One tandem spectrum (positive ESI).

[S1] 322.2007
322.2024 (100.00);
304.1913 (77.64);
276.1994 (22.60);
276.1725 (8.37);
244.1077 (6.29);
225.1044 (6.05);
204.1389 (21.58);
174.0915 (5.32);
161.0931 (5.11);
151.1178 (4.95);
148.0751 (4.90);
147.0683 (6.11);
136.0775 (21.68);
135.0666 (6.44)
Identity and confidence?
Fragment formulas: 304.1913 C18H26NO3+, 204.1389 C13H18NO+. Ion formula probably C18H28NO4+. Estimated probability 0.87. Retention 13.3 min.
Possible structures for C18H27NO4 [M+H]+ (probability): 11% CC12CCC3C(CCC(=O)C3(C)CCC(=O)O)C1CCC(=O)N2; 5% O=C(O)CC1(CC(=O)N2CC3(CCC3)C3COCC32)CCCC1; 84% none of these

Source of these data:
Source given for the study: vinegar
Instrument: Agilent 5977B,  TripleTOF5600
Sample metadata: material: commercial vinegar
Title: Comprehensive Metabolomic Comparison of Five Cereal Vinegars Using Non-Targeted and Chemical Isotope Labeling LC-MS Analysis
Keywords: GC-MS, LC-MS
